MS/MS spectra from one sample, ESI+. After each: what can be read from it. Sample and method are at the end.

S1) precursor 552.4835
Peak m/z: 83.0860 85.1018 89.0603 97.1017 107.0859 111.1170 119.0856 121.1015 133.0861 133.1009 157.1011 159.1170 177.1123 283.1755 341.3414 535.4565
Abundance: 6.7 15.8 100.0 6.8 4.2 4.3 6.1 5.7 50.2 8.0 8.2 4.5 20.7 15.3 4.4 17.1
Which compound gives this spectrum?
Tentatively CCCCCCCCCCCCCCCCCCOCCOCCOCCOCCOCCOCCO or a related isomer (C30H62O7, [M+NH4]+). (p = 0.54). Elutes at 759 s.
Peaks:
- 83.0860: C6H11+
- 85.1018: C6H13+
- 97.1017: C7H13+
- 107.0859: C8H11+
- 111.1170: C8H15+
- 119.0856: C9H11+
- 157.1011: C12H13+
- 159.1170: C12H15+
- 283.1755: C12H27O7+
- 535.4565: C30H63O7+ (NH3 lost)
Structure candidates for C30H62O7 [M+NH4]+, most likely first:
- 0.54 CCCCCCCCCCCCCCCCCCOCCOCCOCCOCCOCCOCCO
- 0.46 other

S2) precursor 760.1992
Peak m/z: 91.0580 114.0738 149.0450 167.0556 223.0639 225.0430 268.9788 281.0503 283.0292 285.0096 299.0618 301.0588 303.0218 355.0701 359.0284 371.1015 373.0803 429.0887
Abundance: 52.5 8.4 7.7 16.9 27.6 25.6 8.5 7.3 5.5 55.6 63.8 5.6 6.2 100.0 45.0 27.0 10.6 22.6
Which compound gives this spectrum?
Reads as siloxane background ion. (p = 0.95). Elutes at 758 s.

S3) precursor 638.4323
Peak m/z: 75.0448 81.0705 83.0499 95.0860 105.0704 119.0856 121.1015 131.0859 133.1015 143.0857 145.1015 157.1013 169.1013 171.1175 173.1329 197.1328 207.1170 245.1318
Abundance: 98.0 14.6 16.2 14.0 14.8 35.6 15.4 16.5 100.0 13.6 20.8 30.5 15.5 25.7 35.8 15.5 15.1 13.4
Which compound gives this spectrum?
By mass alone: 173.1329 C13H17+, 169.1013 C13H13+, 157.1013 C12H13+, 143.0857 C11H11+, 131.0859 C10H11+, 119.0856 C9H11+, 105.0704 C8H9+, 95.0860 C7H11+. No confident formula. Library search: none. Elutes at 759 s.

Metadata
Source given for the study: Bacillariophyta
Mass spectrometer: Q Exactive
Preparation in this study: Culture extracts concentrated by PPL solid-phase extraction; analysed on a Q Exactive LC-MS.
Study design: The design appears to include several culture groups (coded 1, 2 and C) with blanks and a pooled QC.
Extract: PPL solid-phase extraction
Title: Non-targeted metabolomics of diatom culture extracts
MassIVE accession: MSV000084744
